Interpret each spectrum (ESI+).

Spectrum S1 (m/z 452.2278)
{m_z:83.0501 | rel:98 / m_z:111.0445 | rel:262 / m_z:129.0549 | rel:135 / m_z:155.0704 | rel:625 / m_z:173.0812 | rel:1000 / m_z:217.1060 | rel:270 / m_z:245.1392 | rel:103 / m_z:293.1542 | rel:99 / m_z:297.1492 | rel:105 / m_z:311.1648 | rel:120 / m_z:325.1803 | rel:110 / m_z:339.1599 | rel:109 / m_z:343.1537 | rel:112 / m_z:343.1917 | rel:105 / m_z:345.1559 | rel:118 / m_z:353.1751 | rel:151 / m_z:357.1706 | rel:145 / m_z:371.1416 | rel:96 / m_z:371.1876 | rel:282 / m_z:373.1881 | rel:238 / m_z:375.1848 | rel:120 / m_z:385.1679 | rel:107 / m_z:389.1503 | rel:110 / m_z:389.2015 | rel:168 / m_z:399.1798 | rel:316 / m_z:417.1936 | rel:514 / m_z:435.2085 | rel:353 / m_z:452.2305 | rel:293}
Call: C23H34NO8+; most likely C23H30O8 as [M+NH4]+. No structure assigned. Estimated probability 0.82. Elutes at 6.7 min.
Peak formulas, by exact mass: 83.0501 C5H7O+; 111.0445 C6H7O2+; 129.0549 C6H9O3+; 155.0704 C8H11O3+; 173.0812 C8H13O4+; 245.1392 C12H21O5+; 293.1542 C20H21O2+; 311.1648 C20H23O3+; 325.1803 C21H25O3+; 339.1599 C21H23O4+; 343.1917 C21H27O4+; 345.1559 C16H25O8+; 353.1751 C22H25O4+; 357.1706 C21H25O5+; 371.1876 C22H27O5+; 373.1881 C18H29O8+; 417.1936 C23H29O7+; 452.2305 C23H34NO8+ (precursor)

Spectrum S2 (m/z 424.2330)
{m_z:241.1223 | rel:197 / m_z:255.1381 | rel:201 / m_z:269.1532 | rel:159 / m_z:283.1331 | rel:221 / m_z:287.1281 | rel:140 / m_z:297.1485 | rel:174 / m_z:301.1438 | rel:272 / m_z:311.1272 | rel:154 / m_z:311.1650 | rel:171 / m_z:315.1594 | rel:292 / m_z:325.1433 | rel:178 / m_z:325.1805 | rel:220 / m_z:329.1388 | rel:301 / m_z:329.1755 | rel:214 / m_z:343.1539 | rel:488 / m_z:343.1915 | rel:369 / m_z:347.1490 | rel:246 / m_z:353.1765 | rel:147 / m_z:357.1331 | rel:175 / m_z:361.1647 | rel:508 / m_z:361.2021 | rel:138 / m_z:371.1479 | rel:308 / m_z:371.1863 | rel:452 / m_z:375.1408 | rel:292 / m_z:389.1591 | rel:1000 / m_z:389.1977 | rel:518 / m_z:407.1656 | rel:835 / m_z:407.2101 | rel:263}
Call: C22H34NO7+; most likely C22H30O7 as [M+NH4]+. No structure assigned. Estimated probability 0.88. Elutes at 6.7 min.
Peak formulas, by exact mass: 297.1485 C19H21O3+; 311.1650 C20H23O3+; 315.1594 C19H23O4+; 325.1433 C20H21O4+; 325.1805 C21H25O3+; 329.1388 C19H21O5+; 329.1755 C20H25O4+; 343.1539 C20H23O5+; 343.1915 C21H27O4+; 347.1490 C19H23O6+; 353.1765 C22H25O4+; 361.1647 C20H25O6+; 361.2021 C21H29O5+; 371.1863 C22H27O5+; 389.1977 C22H29O6+

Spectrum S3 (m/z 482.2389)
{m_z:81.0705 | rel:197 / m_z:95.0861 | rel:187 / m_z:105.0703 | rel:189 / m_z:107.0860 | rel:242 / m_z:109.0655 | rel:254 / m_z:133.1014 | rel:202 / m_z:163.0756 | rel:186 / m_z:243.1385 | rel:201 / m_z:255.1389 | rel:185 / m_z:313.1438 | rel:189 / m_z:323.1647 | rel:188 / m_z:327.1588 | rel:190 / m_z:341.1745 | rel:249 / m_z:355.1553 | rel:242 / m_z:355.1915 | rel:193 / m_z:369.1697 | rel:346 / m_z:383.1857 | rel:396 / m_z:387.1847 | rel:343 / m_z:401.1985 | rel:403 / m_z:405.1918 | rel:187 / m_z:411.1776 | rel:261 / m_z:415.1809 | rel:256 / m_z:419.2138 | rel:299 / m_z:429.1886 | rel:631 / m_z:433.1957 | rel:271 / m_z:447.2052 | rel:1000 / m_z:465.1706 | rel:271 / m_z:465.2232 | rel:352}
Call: C24H36NO9+; most likely C24H32O9 as [M+NH4]+. No structure assigned. Estimated probability 0.91. Elutes at 6.7 min.
Peak formulas, by exact mass: 81.0705 C6H9+; 95.0861 C7H11+; 105.0703 C8H9+; 107.0860 C8H11+; 109.0655 C7H9O+; 133.1014 C10H13+; 163.0756 C10H11O2+; 243.1385 C16H19O2+; 255.1389 C17H19O2+; 323.1647 C21H23O3+; 341.1745 C21H25O4+; 355.1553 C21H23O5+; 355.1915 C22H27O4+; 369.1697 C22H25O5+; 383.1857 C23H27O5+; 401.1985 C23H29O6+; 405.1918 C22H29O7+

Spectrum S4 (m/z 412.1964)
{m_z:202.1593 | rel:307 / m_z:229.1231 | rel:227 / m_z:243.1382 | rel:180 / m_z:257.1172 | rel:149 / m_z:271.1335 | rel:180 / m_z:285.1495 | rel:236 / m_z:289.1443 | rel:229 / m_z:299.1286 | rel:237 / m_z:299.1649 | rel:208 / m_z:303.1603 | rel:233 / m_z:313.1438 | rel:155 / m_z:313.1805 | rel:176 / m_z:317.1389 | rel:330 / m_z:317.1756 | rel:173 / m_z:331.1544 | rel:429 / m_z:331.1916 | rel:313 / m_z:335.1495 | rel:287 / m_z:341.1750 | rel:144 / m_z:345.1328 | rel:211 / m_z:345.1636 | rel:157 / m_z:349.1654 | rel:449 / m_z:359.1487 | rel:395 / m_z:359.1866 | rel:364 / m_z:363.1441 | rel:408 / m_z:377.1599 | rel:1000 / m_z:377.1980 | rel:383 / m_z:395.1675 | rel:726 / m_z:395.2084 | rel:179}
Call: Ion formula C20H30NO8+; adduct and structure open. A better scan would help confirm this. Estimated probability 0.95. Elutes at 6.7 min.
Peak formulas, by exact mass: 202.1593 C14H20N+; 229.1231 C15H17O2+; 243.1382 C16H19O2+; 271.1335 C17H19O3+; 285.1495 C18H21O3+; 289.1443 C17H21O4+; 299.1286 C18H19O4+; 299.1649 C19H23O3+; 303.1603 C18H23O4+; 313.1438 C19H21O4+; 317.1389 C18H21O5+; 317.1756 C19H25O4+; 331.1544 C19H23O5+; 335.1495 C18H23O6+; 349.1654 C19H25O6+; 359.1487 C20H23O6+; 363.1441 C19H23O7+; 377.1599 C20H25O7+

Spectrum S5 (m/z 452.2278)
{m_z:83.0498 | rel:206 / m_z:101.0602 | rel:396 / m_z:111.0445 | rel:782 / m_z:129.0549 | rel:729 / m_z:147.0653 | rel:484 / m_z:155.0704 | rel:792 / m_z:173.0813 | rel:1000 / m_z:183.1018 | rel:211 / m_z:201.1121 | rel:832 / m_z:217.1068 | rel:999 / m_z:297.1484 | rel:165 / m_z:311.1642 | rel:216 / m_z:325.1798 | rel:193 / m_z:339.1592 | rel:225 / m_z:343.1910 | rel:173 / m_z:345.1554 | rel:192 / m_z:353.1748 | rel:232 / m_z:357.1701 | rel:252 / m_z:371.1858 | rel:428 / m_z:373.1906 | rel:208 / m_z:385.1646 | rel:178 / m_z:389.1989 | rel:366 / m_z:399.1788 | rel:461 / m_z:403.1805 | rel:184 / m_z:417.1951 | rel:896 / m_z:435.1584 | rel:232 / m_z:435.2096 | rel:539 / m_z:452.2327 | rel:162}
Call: Best ion formula, uncertain: C23H34NO8+. A better scan would help confirm this. Estimated probability 0.75. Elutes at 6.8 min.
Peak formulas, by exact mass: 83.0498 C5H7O+; 101.0602 C5H9O2+; 111.0445 C6H7O2+; 129.0549 C6H9O3+; 147.0653 C6H11O4+; 155.0704 C8H11O3+; 173.0813 C8H13O4+; 183.1018 C10H15O3+; 201.1121 C10H17O4+; 217.1068 C10H17O5+; 311.1642 C20H23O3+; 325.1798 C21H25O3+; 339.1592 C21H23O4+; 343.1910 C21H27O4+; 345.1554 C16H25O8+; 353.1748 C22H25O4+; 357.1701 C21H25O5+; 371.1858 C22H27O5+; 373.1906 C21H27NO5+•; 385.1646 C22H25O6+; 452.2327 C23H34NO8+ (precursor)

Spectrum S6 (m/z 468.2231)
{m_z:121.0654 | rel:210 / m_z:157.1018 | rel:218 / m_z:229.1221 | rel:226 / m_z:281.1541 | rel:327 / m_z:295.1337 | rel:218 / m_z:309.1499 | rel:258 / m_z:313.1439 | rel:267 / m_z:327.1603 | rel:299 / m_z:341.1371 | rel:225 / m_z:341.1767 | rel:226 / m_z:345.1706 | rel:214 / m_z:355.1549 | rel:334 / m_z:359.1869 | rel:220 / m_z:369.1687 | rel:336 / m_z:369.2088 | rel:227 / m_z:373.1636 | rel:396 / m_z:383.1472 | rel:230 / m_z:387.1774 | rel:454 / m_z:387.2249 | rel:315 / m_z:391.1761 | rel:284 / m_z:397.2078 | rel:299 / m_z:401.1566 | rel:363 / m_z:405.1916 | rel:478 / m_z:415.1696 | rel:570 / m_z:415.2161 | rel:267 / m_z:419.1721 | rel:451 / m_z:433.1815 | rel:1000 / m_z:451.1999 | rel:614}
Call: Ion formula C23H34NO9+; adduct and structure open. A better scan would help confirm this. Elutes at 6.8 min.

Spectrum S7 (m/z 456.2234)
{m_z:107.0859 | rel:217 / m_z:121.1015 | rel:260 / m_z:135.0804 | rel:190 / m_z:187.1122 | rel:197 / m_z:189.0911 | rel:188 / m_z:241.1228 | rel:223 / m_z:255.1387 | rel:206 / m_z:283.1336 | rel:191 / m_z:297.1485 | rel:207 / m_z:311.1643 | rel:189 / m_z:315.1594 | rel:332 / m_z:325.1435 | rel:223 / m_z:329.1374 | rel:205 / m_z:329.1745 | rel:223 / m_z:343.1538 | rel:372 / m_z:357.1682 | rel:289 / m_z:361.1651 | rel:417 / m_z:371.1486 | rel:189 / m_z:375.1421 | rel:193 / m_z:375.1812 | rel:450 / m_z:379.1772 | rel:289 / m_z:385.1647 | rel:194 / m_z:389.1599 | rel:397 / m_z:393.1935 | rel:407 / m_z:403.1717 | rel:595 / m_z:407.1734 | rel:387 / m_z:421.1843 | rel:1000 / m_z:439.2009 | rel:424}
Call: C22H34NO9+; most likely C22H30O9 as [M+NH4]+. No structure assigned. Estimated probability 0.94. Elutes at 6.9 min.
Peak formulas, by exact mass: 107.0859 C8H11+; 121.1015 C9H13+; 135.0804 C9H11O+; 187.1122 C13H15O+; 189.0911 C12H13O2+; 241.1228 C16H17O2+; 297.1485 C19H21O3+; 311.1643 C20H23O3+; 315.1594 C19H23O4+; 325.1435 C20H21O4+; 343.1538 C20H23O5+; 361.1651 C20H25O6+; 375.1812 C21H27O6+; 379.1772 C20H27O7+; 385.1647 C22H25O6+; 389.1599 C21H25O7+; 393.1935 C21H29O7+

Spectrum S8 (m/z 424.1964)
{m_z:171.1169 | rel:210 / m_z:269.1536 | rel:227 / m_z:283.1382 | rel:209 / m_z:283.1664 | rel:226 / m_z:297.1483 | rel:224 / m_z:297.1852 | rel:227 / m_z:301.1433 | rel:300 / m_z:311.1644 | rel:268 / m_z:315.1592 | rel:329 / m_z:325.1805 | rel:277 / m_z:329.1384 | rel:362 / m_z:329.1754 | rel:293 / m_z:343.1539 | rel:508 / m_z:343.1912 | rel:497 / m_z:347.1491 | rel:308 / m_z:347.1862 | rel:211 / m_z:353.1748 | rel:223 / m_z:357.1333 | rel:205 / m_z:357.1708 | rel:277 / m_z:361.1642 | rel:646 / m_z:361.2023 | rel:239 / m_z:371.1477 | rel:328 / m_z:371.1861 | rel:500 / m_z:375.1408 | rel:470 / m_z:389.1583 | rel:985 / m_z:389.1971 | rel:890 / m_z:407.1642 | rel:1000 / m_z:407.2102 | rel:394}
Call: C21H30NO8+; most likely C21H26O8 as [M+NH4]+. No structure assigned. Elutes at 6.9 min.

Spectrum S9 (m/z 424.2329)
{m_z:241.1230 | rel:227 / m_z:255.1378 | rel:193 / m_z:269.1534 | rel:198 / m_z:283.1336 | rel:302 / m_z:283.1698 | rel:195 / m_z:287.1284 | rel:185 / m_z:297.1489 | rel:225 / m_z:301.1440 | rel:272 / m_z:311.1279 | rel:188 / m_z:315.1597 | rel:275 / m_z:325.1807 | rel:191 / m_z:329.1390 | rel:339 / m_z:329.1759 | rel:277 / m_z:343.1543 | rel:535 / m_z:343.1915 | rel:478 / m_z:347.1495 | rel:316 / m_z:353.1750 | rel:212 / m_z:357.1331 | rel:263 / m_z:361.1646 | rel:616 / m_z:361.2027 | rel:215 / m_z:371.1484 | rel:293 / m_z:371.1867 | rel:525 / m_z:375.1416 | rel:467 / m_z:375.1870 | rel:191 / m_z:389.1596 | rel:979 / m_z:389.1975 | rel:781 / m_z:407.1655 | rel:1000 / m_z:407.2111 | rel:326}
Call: C22H34NO7+; most likely C22H30O7 as [M+NH4]+. No structure assigned. Estimated probability 0.88. Elutes at 6.9 min.
Peak formulas, by exact mass: 283.1698 C19H23O2+; 297.1489 C19H21O3+; 311.1279 C19H19O4+; 315.1597 C19H23O4+; 325.1807 C21H25O3+; 329.1390 C19H21O5+; 329.1759 C20H25O4+; 343.1543 C20H23O5+; 343.1915 C21H27O4+; 347.1495 C19H23O6+; 353.1750 C22H25O4+; 361.1646 C20H25O6+; 361.2027 C21H29O5+; 371.1867 C22H27O5+; 389.1975 C22H29O6+

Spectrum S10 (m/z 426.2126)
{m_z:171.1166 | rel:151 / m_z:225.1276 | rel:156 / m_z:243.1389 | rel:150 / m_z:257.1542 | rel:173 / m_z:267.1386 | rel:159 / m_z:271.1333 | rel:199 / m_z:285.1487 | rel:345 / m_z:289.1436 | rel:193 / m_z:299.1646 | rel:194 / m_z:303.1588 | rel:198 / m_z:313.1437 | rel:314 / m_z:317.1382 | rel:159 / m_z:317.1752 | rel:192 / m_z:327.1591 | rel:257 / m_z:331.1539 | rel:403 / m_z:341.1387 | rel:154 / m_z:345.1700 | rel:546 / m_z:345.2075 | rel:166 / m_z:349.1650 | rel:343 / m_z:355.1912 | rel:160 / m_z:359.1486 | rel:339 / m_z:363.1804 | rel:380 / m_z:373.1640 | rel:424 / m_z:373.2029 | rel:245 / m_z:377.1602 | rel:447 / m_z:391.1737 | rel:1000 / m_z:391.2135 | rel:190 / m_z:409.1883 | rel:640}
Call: C21H32NO8+; most likely C21H28O8 as [M+NH4]+. No structure assigned. Estimated probability 0.97. Elutes at 6.9 min.
Peak formulas, by exact mass: 171.1166 C13H15+; 225.1276 C16H17O+; 243.1389 C16H19O2+; 257.1542 C17H21O2+; 267.1386 C18H19O2+; 285.1487 C18H21O3+; 289.1436 C17H21O4+; 299.1646 C19H23O3+; 313.1437 C19H21O4+; 317.1382 C18H21O5+; 317.1752 C19H25O4+; 327.1591 C20H23O4+; 331.1539 C19H23O5+; 341.1387 C20H21O5+; 345.1700 C20H25O5+; 349.1650 C19H25O6+; 363.1804 C20H27O6+; 377.1602 C20H25O7+; 409.1883 C21H29O8+

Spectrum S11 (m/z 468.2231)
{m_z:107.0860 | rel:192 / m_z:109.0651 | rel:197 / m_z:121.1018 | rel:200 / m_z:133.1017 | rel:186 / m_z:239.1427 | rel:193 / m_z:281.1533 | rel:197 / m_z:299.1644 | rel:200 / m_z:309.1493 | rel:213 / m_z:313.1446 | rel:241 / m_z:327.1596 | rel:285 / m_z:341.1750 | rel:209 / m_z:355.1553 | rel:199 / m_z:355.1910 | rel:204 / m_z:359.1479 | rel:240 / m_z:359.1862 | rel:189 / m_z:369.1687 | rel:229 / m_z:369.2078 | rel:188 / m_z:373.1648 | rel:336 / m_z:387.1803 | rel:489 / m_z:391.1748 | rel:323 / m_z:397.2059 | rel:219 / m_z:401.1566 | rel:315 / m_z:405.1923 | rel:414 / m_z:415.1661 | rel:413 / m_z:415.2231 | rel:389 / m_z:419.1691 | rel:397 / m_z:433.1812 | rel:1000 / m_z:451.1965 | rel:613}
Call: C23H34NO9+; most likely C23H30O9 as [M+NH4]+. No structure assigned. Estimated probability 0.96. Elutes at 6.9 min.
Peak formulas, by exact mass: 107.0860 C8H11+; 109.0651 C7H9O+; 121.1018 C9H13+; 133.1017 C10H13+; 299.1644 C19H23O3+; 309.1493 C20H21O3+; 327.1596 C20H23O4+; 341.1750 C21H25O4+; 355.1553 C21H23O5+; 355.1910 C22H27O4+; 359.1862 C21H27O5+; 373.1648 C21H25O6+; 387.1803 C22H27O6+; 405.1923 C22H29O7+; 451.1965 C23H31O9+

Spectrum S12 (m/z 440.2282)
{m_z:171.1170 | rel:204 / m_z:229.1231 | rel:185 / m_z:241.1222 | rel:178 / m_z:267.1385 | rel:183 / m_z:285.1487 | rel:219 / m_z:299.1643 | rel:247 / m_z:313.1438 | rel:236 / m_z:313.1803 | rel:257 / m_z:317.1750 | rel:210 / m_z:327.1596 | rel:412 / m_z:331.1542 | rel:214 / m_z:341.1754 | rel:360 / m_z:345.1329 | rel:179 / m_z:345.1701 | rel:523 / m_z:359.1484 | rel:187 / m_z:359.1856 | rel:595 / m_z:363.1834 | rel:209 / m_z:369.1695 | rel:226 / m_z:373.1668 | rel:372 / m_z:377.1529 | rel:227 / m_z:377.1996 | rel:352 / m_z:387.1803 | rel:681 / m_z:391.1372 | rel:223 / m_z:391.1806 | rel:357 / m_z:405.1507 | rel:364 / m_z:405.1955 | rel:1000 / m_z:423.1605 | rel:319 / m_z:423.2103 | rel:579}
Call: C22H34NO8+; most likely C22H30O8 as [M+NH4]+. No structure assigned. Estimated probability 0.96. Elutes at 7.0 min.
Peak formulas, by exact mass: 171.1170 C13H15+; 229.1231 C15H17O2+; 241.1222 C16H17O2+; 299.1643 C19H23O3+; 313.1438 C19H21O4+; 313.1803 C20H25O3+; 317.1750 C19H25O4+; 327.1596 C20H23O4+; 331.1542 C19H23O5+; 341.1754 C21H25O4+; 345.1701 C20H25O5+; 359.1856 C21H27O5+; 369.1695 C22H25O5+; 373.1668 C21H25O6+; 387.1803 C22H27O6+

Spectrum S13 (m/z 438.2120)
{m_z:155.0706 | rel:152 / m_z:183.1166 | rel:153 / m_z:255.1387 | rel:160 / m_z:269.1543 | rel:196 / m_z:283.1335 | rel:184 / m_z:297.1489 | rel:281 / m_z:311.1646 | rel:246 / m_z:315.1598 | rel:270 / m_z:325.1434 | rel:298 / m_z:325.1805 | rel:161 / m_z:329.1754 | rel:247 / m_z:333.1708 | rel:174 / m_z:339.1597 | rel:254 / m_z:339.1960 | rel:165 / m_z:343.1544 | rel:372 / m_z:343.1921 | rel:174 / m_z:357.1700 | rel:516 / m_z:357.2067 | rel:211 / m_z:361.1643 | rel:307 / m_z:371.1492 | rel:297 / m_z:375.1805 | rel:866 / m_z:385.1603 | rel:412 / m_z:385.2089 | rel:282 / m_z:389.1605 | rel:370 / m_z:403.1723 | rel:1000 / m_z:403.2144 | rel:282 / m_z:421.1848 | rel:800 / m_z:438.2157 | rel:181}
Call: C22H32NO8+; most likely C22H28O8 as [M+NH4]+. No structure assigned. Estimated probability 0.97. Elutes at 7.0 min.
Peak formulas, by exact mass: 155.0706 C8H11O3+; 183.1166 C14H15+; 255.1387 C17H19O2+; 269.1543 C18H21O2+; 297.1489 C19H21O3+; 311.1646 C20H23O3+; 315.1598 C19H23O4+; 325.1434 C20H21O4+; 325.1805 C21H25O3+; 329.1754 C20H25O4+; 333.1708 C19H25O5+; 339.1597 C21H23O4+; 343.1544 C20H23O5+; 343.1921 C21H27O4+; 357.1700 C21H25O5+; 361.1643 C20H25O6+; 371.1492 C21H23O6+; 375.1805 C21H27O6+; 389.1605 C21H25O7+; 438.2157 C22H32NO8+ (precursor)

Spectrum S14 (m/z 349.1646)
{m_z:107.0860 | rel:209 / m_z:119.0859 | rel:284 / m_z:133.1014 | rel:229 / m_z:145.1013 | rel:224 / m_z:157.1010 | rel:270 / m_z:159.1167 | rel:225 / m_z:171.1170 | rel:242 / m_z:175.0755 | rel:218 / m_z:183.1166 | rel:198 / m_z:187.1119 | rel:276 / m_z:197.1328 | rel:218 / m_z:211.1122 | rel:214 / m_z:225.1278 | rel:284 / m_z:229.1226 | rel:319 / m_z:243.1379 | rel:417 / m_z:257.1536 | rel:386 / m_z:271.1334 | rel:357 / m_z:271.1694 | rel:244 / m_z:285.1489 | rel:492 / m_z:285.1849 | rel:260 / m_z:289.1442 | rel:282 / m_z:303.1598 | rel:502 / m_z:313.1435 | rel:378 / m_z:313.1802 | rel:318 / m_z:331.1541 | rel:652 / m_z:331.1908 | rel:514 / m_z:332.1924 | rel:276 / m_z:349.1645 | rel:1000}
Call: C19H25O6+; most likely C19H24O6 as [M+H]+. No structure assigned. Estimated probability 0.86. Elutes at 7.0 min.
Peak formulas, by exact mass: 107.0860 C8H11+; 119.0859 C9H11+; 133.1014 C10H13+; 145.1013 C11H13+; 157.1010 C12H13+; 159.1167 C12H15+; 171.1170 C13H15+; 175.0755 C11H11O2+; 183.1166 C14H15+; 187.1119 C13H15O+; 197.1328 C15H17+; 211.1122 C15H15O+; 225.1278 C16H17O+; 229.1226 C15H17O2+; 243.1379 C16H19O2+; 257.1536 C17H21O2+; 271.1334 C17H19O3+; 271.1694 C18H23O2+; 285.1489 C18H21O3+; 289.1442 C17H21O4+; 303.1598 C18H23O4+; 313.1435 C19H21O4+; 331.1541 C19H23O5+; 349.1645 C19H25O6+ (precursor)

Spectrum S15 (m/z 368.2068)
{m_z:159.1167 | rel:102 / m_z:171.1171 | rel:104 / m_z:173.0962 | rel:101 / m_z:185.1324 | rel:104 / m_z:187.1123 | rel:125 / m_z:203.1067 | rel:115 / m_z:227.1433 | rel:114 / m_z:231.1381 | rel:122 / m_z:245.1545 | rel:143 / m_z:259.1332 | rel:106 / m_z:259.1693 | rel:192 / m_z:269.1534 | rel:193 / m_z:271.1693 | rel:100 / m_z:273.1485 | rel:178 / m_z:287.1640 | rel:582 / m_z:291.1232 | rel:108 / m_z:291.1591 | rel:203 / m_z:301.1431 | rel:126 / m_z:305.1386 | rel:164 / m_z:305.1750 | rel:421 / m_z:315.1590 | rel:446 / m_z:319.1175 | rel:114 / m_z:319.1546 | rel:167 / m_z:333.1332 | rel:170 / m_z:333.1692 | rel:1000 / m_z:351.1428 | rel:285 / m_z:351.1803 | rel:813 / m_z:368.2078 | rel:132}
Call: C19H30NO6+; most likely C19H26O6 as [M+NH4]+. No structure assigned. Estimated probability 0.97. Elutes at 7.0 min.
Peak formulas, by exact mass: 159.1167 C12H15+; 171.1171 C13H15+; 173.0962 C12H13O+; 185.1324 C14H17+; 187.1123 C13H15O+; 203.1067 C13H15O2+; 227.1433 C16H19O+; 231.1381 C15H19O2+; 245.1545 C16H21O2+; 259.1332 C16H19O3+; 259.1693 C17H23O2+; 269.1534 C18H21O2+; 271.1693 C18H23O2+; 273.1485 C17H21O3+; 287.1640 C18H23O3+; 291.1232 C16H19O5+; 291.1591 C17H23O4+; 305.1386 C17H21O5+; 305.1750 C18H25O4+; 315.1590 C19H23O4+; 319.1546 C18H23O5+; 351.1803 C19H27O6+; 368.2078 C19H30NO6+ (precursor)

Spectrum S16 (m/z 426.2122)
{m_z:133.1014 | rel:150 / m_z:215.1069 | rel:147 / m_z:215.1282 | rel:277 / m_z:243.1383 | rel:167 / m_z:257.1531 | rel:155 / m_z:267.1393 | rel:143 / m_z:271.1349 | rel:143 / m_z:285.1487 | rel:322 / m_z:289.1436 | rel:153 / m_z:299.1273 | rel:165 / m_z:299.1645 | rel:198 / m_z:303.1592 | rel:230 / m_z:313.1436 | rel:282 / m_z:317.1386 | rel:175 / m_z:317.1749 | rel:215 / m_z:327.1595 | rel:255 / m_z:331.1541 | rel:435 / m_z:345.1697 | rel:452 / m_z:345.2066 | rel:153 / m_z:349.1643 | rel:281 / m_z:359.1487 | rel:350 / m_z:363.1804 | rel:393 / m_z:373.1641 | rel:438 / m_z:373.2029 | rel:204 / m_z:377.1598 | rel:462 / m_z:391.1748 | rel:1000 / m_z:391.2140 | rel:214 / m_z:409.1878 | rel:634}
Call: C21H32NO8+; most likely C21H28O8 as [M+NH4]+. No structure assigned. Estimated probability 0.96. Elutes at 7.0 min.
Peak formulas, by exact mass: 133.1014 C10H13+; 215.1069 C14H15O2+; 215.1282 C11H19O4+; 243.1383 C16H19O2+; 267.1393 C18H19O2+; 285.1487 C18H21O3+; 289.1436 C17H21O4+; 299.1645 C19H23O3+; 303.1592 C18H23O4+; 313.1436 C19H21O4+; 317.1386 C18H21O5+; 317.1749 C19H25O4+; 327.1595 C20H23O4+; 331.1541 C19H23O5+; 345.1697 C20H25O5+; 359.1487 C20H23O6+; 363.1804 C20H27O6+; 377.1598 C20H25O7+; 409.1878 C21H29O8+

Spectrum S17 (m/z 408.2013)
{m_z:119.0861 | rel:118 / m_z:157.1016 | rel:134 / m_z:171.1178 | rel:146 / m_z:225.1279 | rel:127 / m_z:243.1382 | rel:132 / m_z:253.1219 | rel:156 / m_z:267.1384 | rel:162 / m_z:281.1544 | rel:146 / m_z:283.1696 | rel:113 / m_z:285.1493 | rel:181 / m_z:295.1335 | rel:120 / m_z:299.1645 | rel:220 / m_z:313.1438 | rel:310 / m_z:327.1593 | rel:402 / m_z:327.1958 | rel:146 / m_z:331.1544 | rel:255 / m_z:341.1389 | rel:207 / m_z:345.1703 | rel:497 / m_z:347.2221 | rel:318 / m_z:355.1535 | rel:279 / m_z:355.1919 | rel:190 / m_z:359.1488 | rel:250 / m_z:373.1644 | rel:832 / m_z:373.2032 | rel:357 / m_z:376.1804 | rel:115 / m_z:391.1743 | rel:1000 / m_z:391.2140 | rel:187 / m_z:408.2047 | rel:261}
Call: C21H30NO7+; most likely C21H26O7 as [M+NH4]+. No structure assigned. Estimated probability 0.95. Elutes at 7.0 min.
Peak formulas, by exact mass: 119.0861 C9H11+; 157.1016 C12H13+; 171.1178 C13H15+; 225.1279 C16H17O+; 243.1382 C16H19O2+; 267.1384 C18H19O2+; 281.1544 C19H21O2+; 283.1696 C19H23O2+; 285.1493 C18H21O3+; 295.1335 C19H19O3+; 299.1645 C19H23O3+; 313.1438 C19H21O4+; 327.1593 C20H23O4+; 331.1544 C19H23O5+; 341.1389 C20H21O5+; 345.1703 C20H25O5+; 359.1488 C20H23O6+; 373.1644 C21H25O6+; 408.2047 C21H30NO7+ (precursor)

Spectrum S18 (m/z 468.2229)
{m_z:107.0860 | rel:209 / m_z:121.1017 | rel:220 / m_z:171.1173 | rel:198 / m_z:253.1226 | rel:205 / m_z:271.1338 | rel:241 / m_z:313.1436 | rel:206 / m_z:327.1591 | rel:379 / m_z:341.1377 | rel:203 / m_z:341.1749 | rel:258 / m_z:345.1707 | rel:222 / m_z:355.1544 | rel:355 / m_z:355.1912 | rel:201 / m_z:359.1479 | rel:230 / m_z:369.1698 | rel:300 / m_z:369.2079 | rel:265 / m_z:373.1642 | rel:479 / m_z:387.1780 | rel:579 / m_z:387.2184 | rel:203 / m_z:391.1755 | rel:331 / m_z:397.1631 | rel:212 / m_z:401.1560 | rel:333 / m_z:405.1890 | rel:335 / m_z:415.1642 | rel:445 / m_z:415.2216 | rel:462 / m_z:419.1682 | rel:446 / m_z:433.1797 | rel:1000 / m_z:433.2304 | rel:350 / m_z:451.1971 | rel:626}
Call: Ion formula C23H34NO9+; adduct and structure open. A better scan would help confirm this. Estimated probability 0.96. Elutes at 7.0 min.
Peak formulas, by exact mass: 107.0860 C8H11+; 121.1017 C9H13+; 171.1173 C13H15+; 253.1226 C17H17O2+; 271.1338 C17H19O3+; 327.1591 C20H23O4+; 341.1749 C21H25O4+; 345.1707 C20H25O5+; 355.1544 C21H23O5+; 355.1912 C22H27O4+; 369.1698 C22H25O5+; 391.1755 C21H27O7+; 415.2216 C20H33NO8+•; 451.1971 C23H31O9+

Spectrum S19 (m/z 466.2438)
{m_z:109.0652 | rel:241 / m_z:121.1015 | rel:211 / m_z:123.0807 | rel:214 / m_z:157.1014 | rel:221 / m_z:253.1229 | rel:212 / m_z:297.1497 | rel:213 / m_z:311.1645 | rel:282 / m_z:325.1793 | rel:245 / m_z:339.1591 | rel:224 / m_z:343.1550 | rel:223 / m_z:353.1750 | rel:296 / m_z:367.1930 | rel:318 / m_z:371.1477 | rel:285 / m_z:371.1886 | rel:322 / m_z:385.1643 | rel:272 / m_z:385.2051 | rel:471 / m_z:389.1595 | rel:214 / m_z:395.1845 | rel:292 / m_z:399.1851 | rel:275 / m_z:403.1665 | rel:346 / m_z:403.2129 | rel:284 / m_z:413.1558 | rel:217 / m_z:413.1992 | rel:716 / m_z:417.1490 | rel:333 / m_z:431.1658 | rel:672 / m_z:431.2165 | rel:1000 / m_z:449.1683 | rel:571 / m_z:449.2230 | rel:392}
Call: C24H36NO8+; most likely C24H32O8 as [M+NH4]+. No structure assigned. Elutes at 7.0 min.

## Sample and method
Source given for the study: environmental samples
MS platform: Q Exactive
Material: seawater dissolved organic matter
Extract: solid-phase extraction, PPL cartridge
Setting: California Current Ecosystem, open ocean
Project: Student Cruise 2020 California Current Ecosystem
Keywords: DOM, Ocean, CCE
Repository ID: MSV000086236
